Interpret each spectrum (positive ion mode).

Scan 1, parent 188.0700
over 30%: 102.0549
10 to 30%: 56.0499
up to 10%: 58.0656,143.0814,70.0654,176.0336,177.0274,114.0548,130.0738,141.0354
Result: By mass alone: 70.0654 C4H8N+, 58.0656 C3H8N+, 56.0499 C3H6N+. Ranked ion formulas (unconfirmed): C11H10NO2+ (score 0.60, explains 52%). RT = 0.7 min

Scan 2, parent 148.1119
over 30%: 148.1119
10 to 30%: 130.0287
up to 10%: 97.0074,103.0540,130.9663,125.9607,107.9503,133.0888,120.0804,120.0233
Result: Tentative composition C10H14N+. This spectrum alone may not be enough to confirm it. RT = 0.7 min

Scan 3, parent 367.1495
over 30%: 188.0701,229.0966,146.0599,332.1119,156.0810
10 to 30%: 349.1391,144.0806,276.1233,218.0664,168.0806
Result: Likely 1-beta-D-Glucopyranosyl-L-tryptophan, NC(Cc1cn(C2OC(CO)C(O)C(O)C2O)c2ccccc12)C(=O)O or a close isomer (C17H22N2O7, [M+H]+). Confidence 0.85. RT = 0.8 min.
Possible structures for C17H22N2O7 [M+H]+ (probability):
- 0.30 Tryptophan 2-C-mannoside, NC(Cc1c(C2OC(CO)C(O)C(O)C2O)[nH]c2ccccc12)C(=O)O
- 0.22 1-beta-D-Glucopyranosyl-L-tryptophan, NC(Cc1cn(C2OC(CO)C(O)C(O)C2O)c2ccccc12)C(=O)O
- 0.03 O=C(O)C1Cc2c([nH]c3ccccc23)C(C(O)C(O)C(O)C(O)CO)N1
- 0.45 not listed
Peaks:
- 349.1391 C17H21N2O6+ loss of H2O
- 332.1119 C17H18NO6+ loss of H2O + NH3
- 276.1233 C15H18NO4+ loss of C2H5NO3
- 229.0966 C13H13N2O2+ loss of C4H10O5
- 218.0664 C8H12NO6+ loss of C9H11NO
- 188.0701 C11H10NO2+ loss of C6H13NO5
- 168.0806 C12H10N+ loss of C5H13NO7
- 156.0810 C11H10N+
- 146.0599 C9H8NO+
- 144.0806 C10H10N+

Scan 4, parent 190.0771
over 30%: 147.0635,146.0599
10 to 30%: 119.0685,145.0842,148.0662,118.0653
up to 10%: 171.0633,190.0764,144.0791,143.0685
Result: Likely siloxane background ion. Confidence 0.95. RT = 1.0 min

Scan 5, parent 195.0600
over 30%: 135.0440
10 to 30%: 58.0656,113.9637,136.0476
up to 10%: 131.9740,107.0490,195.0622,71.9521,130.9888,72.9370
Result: By mass alone: 107.0490 C7H7O+. RT = 1.2 min

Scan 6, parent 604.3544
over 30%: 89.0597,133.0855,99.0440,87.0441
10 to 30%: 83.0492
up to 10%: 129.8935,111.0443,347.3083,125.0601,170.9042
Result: C26H54NO14+; most likely C26H50O14 as [M+NH4]+. No structure assigned. Confidence 0.90. RT = 2.9 min.
Possible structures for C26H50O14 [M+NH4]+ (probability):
- 0.11 OCCOCCOCCOCCOCCOC1COC2C(OCCOCCOCCOCCOCCO)COC12 (in silico)
- 0.04 OCCOCCOCCOCCOCCOCCOC1COC2C(OCCOCCOCCOCCO)COC12 (in silico)
- 0.85 not listed
Peaks:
- 133.0855 C6H13O3+
- 125.0601 C7H9O2+
- 111.0443 C6H7O2+
- 99.0440 C5H7O2+
- 89.0597 C4H9O2+
- 87.0441 C4H7O2+
- 83.0492 C5H7O+

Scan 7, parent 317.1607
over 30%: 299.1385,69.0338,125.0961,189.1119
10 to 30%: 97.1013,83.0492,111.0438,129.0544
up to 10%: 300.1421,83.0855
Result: By mass alone: 129.0544 C6H9O3+, 125.0961 C8H13O+, 111.0438 C6H7O2+, 97.1013 C7H13+, 83.0855 C6H11+, 83.0492 C5H7O+, 69.0338 C4H5O+. RT = 3.6 min

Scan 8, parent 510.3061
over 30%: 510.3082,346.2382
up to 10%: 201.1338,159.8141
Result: Tentative composition C27H44NO8+. Confidence 0.90. RT = 3.8 min.
Possible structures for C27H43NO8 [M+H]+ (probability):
- 0.23 CC1OC(OC2CCC3(C)C(CCC4C3CCC3(C)C(C=C[N+](=O)[O-])CCC43O)C2)C(O)C(O)C1O
- 0.77 not listed
Peaks:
- 510.3082 precursor
- 346.2382 C21H32NO3+ loss of C6H12O5

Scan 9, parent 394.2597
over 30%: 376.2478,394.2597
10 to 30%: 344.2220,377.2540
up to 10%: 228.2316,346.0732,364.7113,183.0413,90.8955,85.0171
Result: Tentative composition C22H36NO5+. A better scan would help confirm this. Confidence 0.86. RT = 4.4 min.
Possible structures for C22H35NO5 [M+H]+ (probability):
- 0.07 CC[N+]1([O-])CC2(C)CCC(O)C34C2CC(C31)C12CCC(CC14)C(O)(CO)C2O
- 0.04 CCN1CC2(C)CCC(O)C34C1C(C(O)C23)C12CC(CCC14)C(O)(CO)C2O
- 0.04 Paniculamine, CC[N+]1([O-])CC2(C)CC(O)CC34C2CC(C31)C12CCC(CC14)C(O)(CO)C2O
- 0.85 not listed
Peaks:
- 394.2597 precursor
- 376.2478 C22H34NO4+ loss of H2O
- 344.2220 C21H30NO3+ loss of CH6O2
- 228.2316 C14H30NO+ loss of C8H6O4

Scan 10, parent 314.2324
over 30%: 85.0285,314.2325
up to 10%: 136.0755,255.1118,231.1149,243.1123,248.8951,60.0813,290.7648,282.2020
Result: Tentative composition C17H32NO4+. Confidence 0.83. RT = 4.5 min.
Peaks:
- 314.2325 precursor
- 136.0755 C8H10NO+ loss of C9H22O3
- 85.0285 C4H5O2+
- 60.0813 C3H10N+

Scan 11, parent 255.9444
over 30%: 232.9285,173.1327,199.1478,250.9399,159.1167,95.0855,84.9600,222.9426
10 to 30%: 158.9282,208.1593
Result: Unassigned. RT = 4.5 min

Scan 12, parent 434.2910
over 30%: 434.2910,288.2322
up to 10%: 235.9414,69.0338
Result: Tentative composition C25H40NO5+. Confidence 0.66. RT = 4.6 min.
Peaks:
- 434.2910 precursor
- 288.2322 C19H30NO+ loss of C6H10O4
- 69.0338 C4H5O+

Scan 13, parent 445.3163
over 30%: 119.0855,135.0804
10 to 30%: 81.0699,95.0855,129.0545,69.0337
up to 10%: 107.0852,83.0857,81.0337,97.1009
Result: Ranked ion formulas (unconfirmed): C24H45O7+ (score 0.83, explains 94%). The first would be C24H44O7 as [M+H]+. If C24H45O7+: fragments: 135.0804 C9H11O+, 129.0545 C6H9O3+, 119.0855 C9H11+, 107.0852 C8H11+, 97.1009 C7H13+, 95.0855 C7H11+, 83.0857 C6H11+, 81.0699 C6H9+, 81.0337 C5H5O+, 69.0337 C4H5O+. RT = 5.5 min

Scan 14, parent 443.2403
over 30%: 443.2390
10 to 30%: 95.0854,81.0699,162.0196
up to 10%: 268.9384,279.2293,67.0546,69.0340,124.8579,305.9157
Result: Tentative composition C24H36NaO6+. Confidence 0.82. RT = 5.9 min.
Peaks:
- 443.2390 precursor
- 279.2293 C16H32NaO2+ loss of C8H4O4
- 95.0854 C7H11+
- 81.0699 C6H9+
- 69.0340 C4H5O+
- 67.0546 C5H7+

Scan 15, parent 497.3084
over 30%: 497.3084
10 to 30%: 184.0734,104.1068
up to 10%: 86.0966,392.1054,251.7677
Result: By mass alone: 104.1068 C5H14NO+, 86.0966 C5H12N+. Commonly read as 104.1068 (choline), though other structures fit. RT = 6.1 min

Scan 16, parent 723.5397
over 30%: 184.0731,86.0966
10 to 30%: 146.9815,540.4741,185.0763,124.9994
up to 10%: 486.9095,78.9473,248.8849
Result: Tentative composition C39H77N2NaO6P+. Confidence 0.75. RT = 7.8 min.
Peaks:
- 540.4741 C34H63NNaO2+ loss of C5H14NO4P
- 146.9815 C2H5NaO4P+
- 86.0966 C5H12N+

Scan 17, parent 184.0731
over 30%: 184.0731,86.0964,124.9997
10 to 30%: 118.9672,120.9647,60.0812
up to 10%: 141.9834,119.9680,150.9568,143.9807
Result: [M]+ of C5H15NO4P, probably Phosphocholine, C[N+](C)(C)CCOP(=O)([O-])O. Class: Organonitrogen compounds. Confidence 0.82. RT = 8.2 min.
Possible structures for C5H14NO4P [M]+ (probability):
- 0.82 Phosphocholine, C[N+](C)(C)CCOP(=O)([O-])O
- 0.18 not listed
Peaks:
- 184.0731 precursor
- 124.9997 C2H6O4P+ loss of C3H9N
- 86.0964 C5H12N+ loss of H3PO4
- 60.0812 C3H10N+ protonated trimethylamine

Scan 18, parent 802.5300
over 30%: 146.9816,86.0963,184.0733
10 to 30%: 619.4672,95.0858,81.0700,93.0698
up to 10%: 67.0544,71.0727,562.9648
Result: By mass alone: 95.0858 C7H11+, 93.0698 C7H9+, 86.0963 C5H12N+, 81.0700 C6H9+, 67.0544 C5H7+. RT = 8.2 min

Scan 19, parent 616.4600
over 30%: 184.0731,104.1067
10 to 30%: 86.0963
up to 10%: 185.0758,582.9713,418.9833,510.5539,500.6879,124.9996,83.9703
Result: By mass alone: 104.1067 C5H14NO+, 86.0963 C5H12N+. Commonly read as 104.1067 (choline), though other structures fit. RT = 8.3 min

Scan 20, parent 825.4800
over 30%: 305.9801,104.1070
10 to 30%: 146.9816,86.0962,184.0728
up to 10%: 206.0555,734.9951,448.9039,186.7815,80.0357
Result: By mass alone: 104.1070 C5H14NO+, 86.0962 C5H12N+. Commonly read as 104.1070 (choline), though other structures fit. RT = 8.3 min

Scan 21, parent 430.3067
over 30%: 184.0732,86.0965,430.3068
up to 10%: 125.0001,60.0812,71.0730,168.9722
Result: By mass alone: 86.0965 C5H12N+. Ranked ion formulas (unconfirmed): C23H45NO4P+ (score 0.14, explains 93%). RT = 8.4 min

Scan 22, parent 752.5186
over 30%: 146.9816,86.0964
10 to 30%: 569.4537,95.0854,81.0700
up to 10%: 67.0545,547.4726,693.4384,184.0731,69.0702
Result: C40H76NNaO8P+; most likely C40H76NO8P as [M+Na]+. No structure assigned. Class: Glycerophospholipids. Confidence 0.88. RT = 8.5 min.
Peaks:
- 547.4726 C35H63O4+
- 146.9816 C2H5NaO4P+
- 95.0854 C7H11+
- 86.0964 C5H12N+
- 81.0700 C6H9+
- 67.0545 C5H7+

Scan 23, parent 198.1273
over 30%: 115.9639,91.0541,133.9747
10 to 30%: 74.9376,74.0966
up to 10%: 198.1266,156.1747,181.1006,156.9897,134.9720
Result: Composition C14H16N+; not identified further. Much of the strong signal is not assigned to this ion. RT = 8.6 min

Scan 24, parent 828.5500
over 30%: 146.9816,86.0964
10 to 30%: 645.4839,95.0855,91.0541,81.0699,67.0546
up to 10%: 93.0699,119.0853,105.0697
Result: C46H80NNaO8P+; most likely C46H80NO8P as [M+Na]+. No structure assigned. Class: Glycerophospholipids. Confidence 0.80. RT = 8.7 min.
Peaks:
- 146.9816 C2H5NaO4P+
- 119.0853 C9H11+
- 105.0697 C8H9+
- 95.0855 C7H11+
- 93.0699 C7H9+
- 91.0541 C7H7+
- 86.0964 C5H12N+
- 81.0699 C6H9+
- 67.0546 C5H7+

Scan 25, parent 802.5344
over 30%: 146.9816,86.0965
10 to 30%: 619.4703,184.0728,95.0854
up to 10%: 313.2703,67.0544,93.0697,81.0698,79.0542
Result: C44H78NNaO8P+; most likely C44H78NO8P as [M+Na]+. No structure assigned. Class: Glycerophospholipids. Confidence 0.88. RT = 8.7 min.
Peaks:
- 146.9816 C2H5NaO4P+
- 95.0854 C7H11+
- 86.0965 C5H12N+
- 67.0544 C5H7+

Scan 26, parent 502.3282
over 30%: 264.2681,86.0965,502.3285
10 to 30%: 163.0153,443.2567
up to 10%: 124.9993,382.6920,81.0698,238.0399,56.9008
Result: Tentative composition C26H49NO6P+. This spectrum alone may not be enough to confirm it. Confidence 0.53. RT = 9.0 min.
Peaks:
- 502.3285 precursor
- 443.2567 C23H40O6P+ loss of C3H9N
- 264.2681 C18H34N+
- 163.0153 C5H8O4P+
- 124.9993 C2H6O4P+
- 86.0965 C5H12N+

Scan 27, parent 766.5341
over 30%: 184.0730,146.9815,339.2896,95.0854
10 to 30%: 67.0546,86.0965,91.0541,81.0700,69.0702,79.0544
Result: By mass alone: 95.0854 C7H11+, 91.0541 C7H7+, 86.0965 C5H12N+, 81.0700 C6H9+, 79.0544 C6H7+, 69.0702 C5H9+, 67.0546 C5H7+. Commonly read as 91.0541 (benzyl or tropylium), though other structures fit. RT = 9.1 min

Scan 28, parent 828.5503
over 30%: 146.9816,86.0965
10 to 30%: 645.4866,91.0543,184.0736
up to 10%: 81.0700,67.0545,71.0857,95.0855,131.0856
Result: Probably PC 38:6, C46H80NO8P, as [M+Na]+. Confidence 0.87. RT = 9.2 min.
Peaks:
- 146.9816 C2H5NaO4P+
- 131.0856 C10H11+
- 95.0855 C7H11+
- 91.0543 C7H7+
- 86.0965 C5H12N+
- 81.0700 C6H9+
- 71.0857 C5H11+
- 67.0545 C5H7+

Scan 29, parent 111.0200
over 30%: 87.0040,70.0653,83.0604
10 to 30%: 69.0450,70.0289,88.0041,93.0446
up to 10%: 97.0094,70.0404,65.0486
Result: Unassigned. RT = 9.3 min

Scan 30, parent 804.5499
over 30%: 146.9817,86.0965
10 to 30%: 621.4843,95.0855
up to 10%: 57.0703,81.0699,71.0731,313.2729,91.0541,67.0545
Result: Tentatively the lipid PC 36:4 (C44H80NO8P, [M+Na]+). Confidence 0.57. RT = 9.4 min.
Peaks:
- 313.2729 C19H37O3+
- 146.9817 C2H5NaO4P+
- 95.0855 C7H11+
- 91.0541 C7H7+
- 86.0965 C5H12N+
- 81.0699 C6H9+
- 67.0545 C5H7+
- 57.0703 C4H9+

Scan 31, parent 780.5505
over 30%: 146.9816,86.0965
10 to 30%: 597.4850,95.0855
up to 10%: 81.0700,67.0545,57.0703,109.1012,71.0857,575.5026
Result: C42H80NNaO8P+; most likely C42H80NO8P as [M+Na]+. No structure assigned. Class: Glycerophospholipids. Confidence 0.82. RT = 11.8 min.
Peaks:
- 146.9816 C2H5NaO4P+
- 109.1012 C8H13+
- 95.0855 C7H11+
- 86.0965 C5H12N+
- 81.0700 C6H9+
- 71.0857 C5H11+
- 67.0545 C5H7+
- 57.0703 C4H9+

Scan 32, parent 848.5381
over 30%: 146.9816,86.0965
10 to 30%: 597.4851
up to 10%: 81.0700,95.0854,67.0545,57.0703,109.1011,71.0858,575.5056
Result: By mass alone: 95.0854 C7H11+, 86.0965 C5H12N+, 81.0700 C6H9+, 67.0545 C5H7+, 57.0703 C4H9+. Commonly read as 86.0965 (leucine or isoleucine immonium), though other structures fit. RT = 11.8 min

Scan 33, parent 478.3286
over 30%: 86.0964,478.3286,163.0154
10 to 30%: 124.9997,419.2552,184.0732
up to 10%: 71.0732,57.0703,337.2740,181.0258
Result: Probably LPC 16:0, C24H50NO7P, as [M+H-H2O]+. Confidence 0.82. RT = 11.8 min.
Peaks:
- 478.3286 precursor
- 419.2552 C21H40O6P+ loss of C3H9N
- 337.2740 C21H37O3+ loss of C3H12NO3P
- 184.0732 C5H15NO4P+
- 181.0258 C5H10O5P+
- 163.0154 C5H8O4P+
- 124.9997 C2H6O4P+
- 86.0964 C5H12N+
- 57.0703 C4H9+

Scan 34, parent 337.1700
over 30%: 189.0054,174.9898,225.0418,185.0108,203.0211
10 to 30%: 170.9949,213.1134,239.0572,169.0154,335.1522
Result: Probably not a sample metabolite as such: nickel adduct ion, NiC15H35O2S+. Confidence 0.66. RT = 11.9 min

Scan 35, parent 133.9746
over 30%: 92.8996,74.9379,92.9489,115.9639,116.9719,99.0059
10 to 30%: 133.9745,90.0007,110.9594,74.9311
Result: Mass differences fit H2O to 115.9639. RT = 12.0 min

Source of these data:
Organism or sample type: Homo sapiens
MS platform: Q Exactive
Clinical group: healthy baseline
Method: C18 positive mode Q Exactive
Time: Visit2
Extract: methanol-water (4:1)
Sampling clock time: 8:05
Material: blood plasma
Project: ONR Primary - Human-Plasma
Accession: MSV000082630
